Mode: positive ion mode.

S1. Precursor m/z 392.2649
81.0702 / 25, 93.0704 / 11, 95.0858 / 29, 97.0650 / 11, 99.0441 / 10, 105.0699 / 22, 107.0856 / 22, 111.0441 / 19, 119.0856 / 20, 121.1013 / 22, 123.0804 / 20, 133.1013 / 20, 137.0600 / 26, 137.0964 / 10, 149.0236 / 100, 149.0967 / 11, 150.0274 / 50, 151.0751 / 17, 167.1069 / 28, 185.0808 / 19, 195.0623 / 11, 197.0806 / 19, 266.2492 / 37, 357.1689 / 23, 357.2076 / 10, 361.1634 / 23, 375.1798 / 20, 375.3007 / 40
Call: Fragments with one fitting formula: 149.0967 C10H13O+, 137.0964 C9H13O+, 133.1013 C10H13+, 121.1013 C9H13+, 119.0856 C9H11+, 107.0856 C8H11+, 105.0699 C8H9+, 97.0650 C6H9O+, 95.0858 C7H11+, 93.0704 C7H9+, 81.0702 C6H9+. tR 8.8 min.

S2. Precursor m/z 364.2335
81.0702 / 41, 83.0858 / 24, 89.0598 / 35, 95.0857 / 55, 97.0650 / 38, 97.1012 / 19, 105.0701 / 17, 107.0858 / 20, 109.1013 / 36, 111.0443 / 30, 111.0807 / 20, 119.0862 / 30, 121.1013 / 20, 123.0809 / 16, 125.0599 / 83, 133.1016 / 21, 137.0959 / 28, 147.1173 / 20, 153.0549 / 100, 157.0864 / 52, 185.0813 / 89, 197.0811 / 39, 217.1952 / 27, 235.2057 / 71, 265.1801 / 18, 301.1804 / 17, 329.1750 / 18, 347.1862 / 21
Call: Fragments with one fitting formula: 157.0864 C8H13O3+, 153.0549 C8H9O3+, 147.1173 C11H15+, 133.1016 C10H13+, 123.0809 C8H11O+, 121.1013 C9H13+, 119.0862 C9H11+, 111.0807 C7H11O+, 111.0443 C6H7O2+, 109.1013 C8H13+, 107.0858 C8H11+, 105.0701 C8H9+, 97.1012 C7H13+, 97.0650 C6H9O+, 95.0857 C7H11+, 89.0598 C4H9O2+, 83.0858 C6H11+, 81.0702 C6H9+. tR 8.9 min.

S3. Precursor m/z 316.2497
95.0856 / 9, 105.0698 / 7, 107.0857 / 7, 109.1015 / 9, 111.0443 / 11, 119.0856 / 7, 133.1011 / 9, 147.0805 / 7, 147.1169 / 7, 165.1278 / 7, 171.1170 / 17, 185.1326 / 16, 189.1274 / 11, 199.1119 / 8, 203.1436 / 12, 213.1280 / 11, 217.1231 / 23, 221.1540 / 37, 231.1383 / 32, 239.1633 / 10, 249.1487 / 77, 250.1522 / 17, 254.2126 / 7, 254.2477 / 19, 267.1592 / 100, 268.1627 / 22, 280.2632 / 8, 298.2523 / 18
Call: Fragments with one fitting formula: 111.0443 C6H7O2+, 109.1015 C8H13+, 107.0857 C8H11+, 105.0698 C8H9+, 95.0856 C7H11+. tR 8.9 min.

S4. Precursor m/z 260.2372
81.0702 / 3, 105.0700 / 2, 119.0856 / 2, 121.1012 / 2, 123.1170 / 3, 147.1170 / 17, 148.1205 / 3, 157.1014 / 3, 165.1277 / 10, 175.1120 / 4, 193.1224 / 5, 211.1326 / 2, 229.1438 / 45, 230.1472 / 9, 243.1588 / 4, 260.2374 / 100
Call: Fragments with one fitting formula: 147.1170 C11H15+, 123.1170 C9H15+, 105.0700 C8H9+, 81.0702 C6H9+. tR 8.9 min.

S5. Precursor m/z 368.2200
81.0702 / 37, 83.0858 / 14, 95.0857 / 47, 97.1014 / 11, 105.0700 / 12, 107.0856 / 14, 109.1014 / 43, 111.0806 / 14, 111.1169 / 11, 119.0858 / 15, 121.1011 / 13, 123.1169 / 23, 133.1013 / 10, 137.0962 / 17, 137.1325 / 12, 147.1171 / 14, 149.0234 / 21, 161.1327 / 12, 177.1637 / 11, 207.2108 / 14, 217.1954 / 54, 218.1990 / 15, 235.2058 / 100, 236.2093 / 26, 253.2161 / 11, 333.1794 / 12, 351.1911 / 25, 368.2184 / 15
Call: Ranked ion formulas (unconfirmed): C18H30N3O5+ (score 0.48, explains 95%); C23H30NO3+ (score 0.22, explains 82%). Fragments with one fitting formula: 161.1327 C12H17+, 147.1171 C11H15+, 137.1325 C10H17+, 133.1013 C10H13+, 123.1169 C9H15+, 121.1011 C9H13+, 119.0858 C9H11+, 111.1169 C8H15+, 109.1014 C8H13+, 107.0856 C8H11+, 105.0700 C8H9+, 97.1014 C7H13+, 95.0857 C7H11+, 83.0858 C6H11+, 81.0702 C6H9+. tR 8.9 min.

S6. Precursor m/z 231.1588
79.0545 / 10 "C6H7+ (C6H16O4 lost)", 81.0702 / 13 "C6H9+ (C6H14O4 lost)", 83.0858 / 8 "C6H11+ (C6H12O4 lost)", 85.0650 / 5 "C5H9O+ (C7H14O3 lost)", 93.0700 / 17 "C7H9+ (C5H14O4 lost)", 95.0856 / 13 "C7H11+ (C5H12O4 lost)", 97.0649 / 21 "C6H9O+ (C6H14O3 lost)", 107.0857 / 20 "C8H11+ (C4H12O4 lost)", 109.1013 / 7 "C8H13+ (C4H10O4 lost)", 111.0806 / 6 "C7H11O+ (C5H12O3 lost)", 111.1169 / 6 "C8H15+ (C4H8O4 lost)", 121.1014 / 11 "C9H13+ (C3H10O4 lost)", 135.1169 / 100 "C10H15+ (C2H8O4 lost)", 136.1203 / 14, 145.1014 / 11 "C11H13+ (CH10O4 lost)", 153.1276 / 67 "C10H17O+ (C2H6O3 lost)", 154.1309 / 10, 163.1120 / 20 "C11H15O+ (CH8O3 lost)", 181.1227 / 6 "C11H17O2+ (CH6O2 lost)", 185.1537 / 6 "C11H21O2+ (CH2O2 lost)", 217.1438 / 5 "C11H21O4+ (CH2 lost)", 231.1591 / 45 "C12H23O4+ (precursor)"
Call: [M+H]+ of C12H22O4; a weak lead is 11-methoxy-11-oxoundecanoic acid, COC(=O)CCCCCCCCCC(=O)O or something close to it. tR 8.9 min.
Candidates for C12H22O4 [M+H]+, with the chance of each: 11-methoxy-11-oxoundecanoic acid, COC(=O)CCCCCCCCCC(=O)O, p=22%; Dodecanedioic acid, O=C(O)CCCCCCCCCCC(=O)O, p=13%; not listed, p=65%

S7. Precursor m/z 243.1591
81.0701 / 15 "C6H9+ (C7H14O4 lost)", 91.0543 / 8 "C7H7+ (C6H16O4 lost)", 97.0649 / 5 "C6H9O+ (C7H14O3 lost)", 105.0700 / 11 "C8H9+ (C5H14O4 lost)", 107.0856 / 4 "C8H11+ (C5H12O4 lost)", 119.0856 / 11 "C9H11+ (C4H12O4 lost)", 121.1012 / 9 "C9H13+ (C4H10O4 lost)", 123.1169 / 13 "C9H15+ (C4H8O4 lost)", 133.1013 / 5 "C10H13+ (C3H10O4 lost)", 147.1169 / 71 "C11H15+ (C2H8O4 lost)", 148.1202 / 11, 151.1119 / 4 "C10H15O+ (C3H8O3 lost)", 157.1014 / 12 "C12H13+ (CH10O4 lost)", 165.1276 / 36 "C11H17O+ (C2H6O3 lost)", 166.1310 / 6, 175.1119 / 18 "C12H15O+ (CH8O3 lost)", 183.1380 / 10 "C11H19O2+ (C2H4O2 lost)", 193.1224 / 14 "C12H17O2+ (CH6O2 lost)", 211.1328 / 8 "C12H19O3+ (CH4O lost)", 229.1437 / 100 "C12H21O4+ (CH2 lost)", 230.1470 / 19
Call: A weak lead: FA 12:2;O2 methyl ester, C13H22O4, [M+H]+. tR 9.0 min.

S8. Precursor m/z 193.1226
91.0544 / 4 "C7H7+ (C5H10O2 lost)", 105.0336 / 29 "C7H5O+ (C5H12O lost)", 107.0491 / 5 "C7H7O+ (C5H10O lost)", 119.0854 / 5 "C9H11+ (C3H6O2 lost)", 130.0097 / 9, 133.1013 / 7 "C10H13+ (C2H4O2 lost)", 135.0440 / 100 "C8H7O2+ (C4H10 lost)", 147.1168 / 11 "C11H15+ (CH2O2 lost)", 157.1015 / 4 "C12H13+ (2 H2O lost)", 175.1119 / 9 "C12H15O+ (H2O lost)", 193.1223 / 11 "C12H17O2+ (precursor)"
Call: Likely formula C12H16O2 ([M+H]+, ion C12H17O2+). tR 9.0 min.

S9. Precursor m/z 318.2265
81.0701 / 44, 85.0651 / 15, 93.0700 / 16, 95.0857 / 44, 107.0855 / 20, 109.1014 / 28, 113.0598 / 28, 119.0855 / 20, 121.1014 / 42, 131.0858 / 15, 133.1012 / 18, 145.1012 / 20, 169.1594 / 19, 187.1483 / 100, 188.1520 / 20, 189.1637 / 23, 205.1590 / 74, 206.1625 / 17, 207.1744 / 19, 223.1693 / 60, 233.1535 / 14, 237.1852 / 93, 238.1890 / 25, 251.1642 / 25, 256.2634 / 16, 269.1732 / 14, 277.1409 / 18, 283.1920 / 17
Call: Ranked ion formulas (unconfirmed): C16H32NO5+ (score 0.41, explains 88%). Fragments with one fitting formula: 169.1594 C11H21O+, 145.1012 C11H13+, 133.1012 C10H13+, 131.0858 C10H11+, 121.1014 C9H13+, 119.0855 C9H11+, 109.1014 C8H13+, 107.0855 C8H11+, 95.0857 C7H11+, 93.0700 C7H9+, 85.0651 C5H9O+, 81.0701 C6H9+. tR 9.0 min.

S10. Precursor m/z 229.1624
77.0059 / 4 "C2H5OS+ (C11H20 lost)", 81.0701 / 11 "C6H9+ (C7H16OS lost)", 83.0858 / 7 "C6H11+ (C7H14OS lost)", 91.0214 / 2 "C3H7OS+ (C10H18 lost)", 93.0700 / 2 "C7H9+ (C6H16OS lost)", 95.0857 / 15 "C7H11+ (C6H14OS lost)", 97.1013 / 7 "C7H13+ (C6H12OS lost)", 103.0393 / 7, 105.0699 / 3 "C8H9+ (C5H16OS lost)", 107.0856 / 3 "C8H11+ (C5H14OS lost)", 109.1014 / 16 "C8H13+ (C5H12OS lost)", 111.1171 / 3 "C8H15+ (C5H10OS lost)", 119.0858 / 4 "C9H11+ (C4H14OS lost)", 121.1013 / 4 "C9H13+ (C4H12OS lost)", 123.0807 / 3 "C8H11O+ (C5H14S lost)", 123.1170 / 11 "C9H15+ (C4H10OS lost)", 133.1010 / 5 "C10H13+ (C3H12OS lost)", 137.0961 / 3 "C9H13O+ (C4H12S lost)", 137.1323 / 3 "C10H17+ (C3H8OS lost)", 147.1173 / 7 "C11H15+ (C2H10OS lost)", 148.0872 / 3, 165.1278 / 3 "C11H17O+ (C2H8S lost)", 175.1484 / 2 "C13H19+ (H6OS lost)", 179.1803 / 3 "C13H23+ (H2OS lost)", 187.1123 / 6, 211.1120 / 16, 212.1157 / 3, 229.1626 / 100 "C13H25OS+ (precursor)"
Call: Ion formula probably C13H25OS+. tR 9.0 min.

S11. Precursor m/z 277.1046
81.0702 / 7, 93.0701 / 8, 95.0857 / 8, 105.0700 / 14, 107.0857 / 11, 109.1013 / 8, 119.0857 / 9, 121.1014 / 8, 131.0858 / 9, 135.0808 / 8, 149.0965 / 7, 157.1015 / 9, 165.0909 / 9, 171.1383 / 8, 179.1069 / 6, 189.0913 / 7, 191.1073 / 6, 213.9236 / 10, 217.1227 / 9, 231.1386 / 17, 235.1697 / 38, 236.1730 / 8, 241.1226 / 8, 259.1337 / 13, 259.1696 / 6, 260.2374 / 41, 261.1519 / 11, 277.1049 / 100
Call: Ion formula probably C13H18NaO5+. This ion alone may not settle the call. tR 9.1 min.

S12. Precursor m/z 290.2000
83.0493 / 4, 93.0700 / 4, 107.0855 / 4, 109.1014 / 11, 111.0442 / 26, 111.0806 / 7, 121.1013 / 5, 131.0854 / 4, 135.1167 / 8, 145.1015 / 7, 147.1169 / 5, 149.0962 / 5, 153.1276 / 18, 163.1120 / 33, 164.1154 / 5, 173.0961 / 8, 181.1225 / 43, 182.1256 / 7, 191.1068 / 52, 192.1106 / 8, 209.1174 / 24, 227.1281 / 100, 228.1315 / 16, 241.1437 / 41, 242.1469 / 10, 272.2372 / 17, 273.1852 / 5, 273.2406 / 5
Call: Fragments with one fitting formula: 153.1276 C10H17O+, 109.1014 C8H13+. tR 9.1 min.

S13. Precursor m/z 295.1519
79.0545 / 2 "C6H7+", 81.0700 / 1 "C6H9+", 85.0650 / 1 "C5H9O+", 90.9769 / 1, 91.0544 / 1 "C7H7+", 93.0701 / 2 "C7H9+", 95.0493 / 2 "C6H7O+", 95.0856 / 3 "C7H11+", 97.0649 / 1 "C6H9O+ (C8H15NaO4 lost)", 105.0700 / 3 "C8H9+ (C6H15NaO5 lost)", 107.0856 / 8 "C8H11+ (C6H13NaO5 lost)", 109.0648 / 4 "C7H9O+ (C7H15NaO4 lost)", 109.1012 / 1 "C8H13+ (C6H11NaO5 lost)", 119.0857 / 1 "C9H11+ (C5H13NaO5 lost)", 121.1013 / 3 "C9H13+ (C5H11NaO5 lost)", 123.0803 / 2 "C8H11O+ (C6H13NaO4 lost)", 131.0857 / 6 "C10H11+ (C4H13NaO5 lost)", 133.1010 / 1 "C10H13+ (C4H11NaO5 lost)", 137.0967 / 1 "C9H13O+ (C5H11NaO4 lost)", 149.0963 / 6 "C10H13O+ (C4H11NaO4 lost)", 150.1006 / 1, 165.0911 / 1 "C10H13O2+ (C4H11NaO3 lost)", 167.1067 / 2 "C10H15O2+ (C4H9NaO3 lost)", 260.1374 / 1, 277.1801 / 2, 277.8636 / 2, 278.1487 / 1, 295.1517 / 100 "C14H24NaO5+ (precursor)"
Call: Likely formula C14H24O5 ([M+Na]+, ion C14H24NaO5+). This ion alone may not settle the call. tR 9.1 min.

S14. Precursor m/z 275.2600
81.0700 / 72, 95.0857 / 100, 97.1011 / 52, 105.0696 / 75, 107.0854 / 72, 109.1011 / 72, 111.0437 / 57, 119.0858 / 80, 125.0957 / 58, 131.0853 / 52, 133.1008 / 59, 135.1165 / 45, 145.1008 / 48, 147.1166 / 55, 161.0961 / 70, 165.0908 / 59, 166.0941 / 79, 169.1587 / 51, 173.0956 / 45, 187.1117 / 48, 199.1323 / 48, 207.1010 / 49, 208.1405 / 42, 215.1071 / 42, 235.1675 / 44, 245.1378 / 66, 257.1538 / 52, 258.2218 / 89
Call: Unassigned. tR 9.1 min.

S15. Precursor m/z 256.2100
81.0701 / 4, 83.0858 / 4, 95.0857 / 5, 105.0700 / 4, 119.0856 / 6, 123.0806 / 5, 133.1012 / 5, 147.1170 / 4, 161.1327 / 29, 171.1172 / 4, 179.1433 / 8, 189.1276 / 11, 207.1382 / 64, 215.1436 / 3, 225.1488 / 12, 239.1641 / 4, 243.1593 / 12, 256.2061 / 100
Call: Fragments with one fitting formula: 95.0857 C7H11+, 83.0858 C6H11+, 81.0701 C6H9+. tR 9.2 min.

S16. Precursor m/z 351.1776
81.0702 / 2 "C6H9+", 93.0702 / 1 "C7H9+", 95.0492 / 1 "C6H7O+", 95.0859 / 2 "C7H11+", 105.0699 / 1 "C8H9+", 107.0855 / 1 "C8H11+", 109.0651 / 1 "C7H9O+", 109.1012 / 1 "C8H13+", 119.0856 / 1 "C9H11+", 121.1012 / 1 "C9H13+", 123.0805 / 1 "C8H11O+", 133.1015 / 1 "C10H13+", 135.1166 / 1 "C10H15+", 145.1012 / 1 "C11H13+", 149.0961 / 1 "C10H13O+", 151.0757 / 1 "C9H11O2+", 161.0961 / 1 "C11H13O+ (C6H15NaO5 lost)", 163.0757 / 2 "C10H11O2+ (C7H17NaO4 lost)", 165.0910 / 1 "C10H13O2+ (C7H15NaO4 lost)", 175.1120 / 2 "C12H15O+ (C5H13NaO5 lost)", 189.1282 / 1 "C13H17O+ (C4H11NaO5 lost)", 205.1218 / 1 "C13H17O2+ (C4H11NaO4 lost)", 235.1331 / 12 "C14H19O3+ (C3H9NaO3 lost)", 236.1355 / 2, 317.1740 / 1, 319.1532 / 3 "C16H24NaO5+ (CH4O lost)", 334.2531 / 3, 351.1783 / 100 "C17H28NaO6+ (precursor)"
Call: Ion formula probably C17H28NaO6+. This ion alone may not settle the call. tR 9.2 min.

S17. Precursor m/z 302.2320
81.0702 / 19 "C6H9+", 93.0700 / 9 "C7H9+", 95.0857 / 18 "C7H11+", 99.0806 / 7 "C6H11O+", 111.0442 / 15 "C6H7O2+ (C10H25NO2 lost)", 115.0756 / 10 "C6H11O2+ (C10H21NO2 lost)", 125.0598 / 14 "C7H9O2+ (C9H23NO2 lost)", 129.0911 / 6 "C7H13O2+ (C9H19NO2 lost)", 133.1012 / 8 "C10H13+ (C6H19NO4 lost)", 135.1169 / 17 "C10H15+ (C6H17NO4 lost)", 139.0754 / 7 "C8H11O2+ (C8H21NO2 lost)", 143.0705 / 8 "C7H11O3+ (C9H21NO lost)", 149.1327 / 11 "C11H17+ (C5H15NO4 lost)", 155.0704 / 8 "C8H11O3+ (C8H21NO lost)", 159.1171 / 43 "C12H15+ (C4H17NO4 lost)", 160.1206 / 8, 161.1328 / 6 "C12H17+ (C4H15NO4 lost)", 177.1276 / 95, 178.1311 / 17, 179.1432 / 10, 187.0970 / 16 "C9H15O4+ (C7H17N lost)", 205.1226 / 16, 209.1539 / 100 "C13H21O2+ (C3H11NO2 lost)", 210.1574 / 20, 223.1333 / 19, 237.1489 / 8, 255.1593 / 26, 286.2513 / 10
Call: Ion formula probably C16H32NO4+. tR 9.3 min.

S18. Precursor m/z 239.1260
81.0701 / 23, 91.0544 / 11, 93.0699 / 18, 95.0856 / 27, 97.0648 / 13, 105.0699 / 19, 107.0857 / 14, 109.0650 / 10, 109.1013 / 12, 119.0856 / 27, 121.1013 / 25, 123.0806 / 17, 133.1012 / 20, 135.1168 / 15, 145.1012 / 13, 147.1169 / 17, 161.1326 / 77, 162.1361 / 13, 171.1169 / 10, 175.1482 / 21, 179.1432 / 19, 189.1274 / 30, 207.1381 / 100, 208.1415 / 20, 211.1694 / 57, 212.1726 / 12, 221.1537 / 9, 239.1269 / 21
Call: Ion formula probably C11H20NaO4+. tR 9.3 min.

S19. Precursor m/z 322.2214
83.0493 / 6 "C5H7O+", 89.0598 / 19 "C4H9O2+", 97.0648 / 4 "C6H9O+", 111.0441 / 37 "C6H7O2+", 115.0754 / 23 "C6H11O2+", 129.0546 / 12 "C6H9O3+ (C9H23NO3 lost)", 143.0703 / 21 "C7H11O3+ (C8H21NO3 lost)", 145.1223 / 19 "C8H17O2+ (C7H15NO4 lost)", 155.0703 / 31 "C8H11O3+ (C7H21NO3 lost)", 161.0810 / 21 "C7H13O4+ (C8H19NO2 lost)", 163.1329 / 13 "C8H19O3+ (C7H13NO3 lost)", 187.0965 / 100, 188.0999 / 14, 217.1071 / 6
Call: Ion formula C15H32NO6+; adduct and structure open. tR 9.3 min.

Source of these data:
Source given for the study: environmental samples
MS platform: Q Exactive
Preparation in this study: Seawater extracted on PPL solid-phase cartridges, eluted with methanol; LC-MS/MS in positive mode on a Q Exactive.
This injection: extract: PPL solid-phase extraction; material: seawater dissolved organic matter; method: positive mode
Data set: Marine DOM Hawaii K-Bay Survey
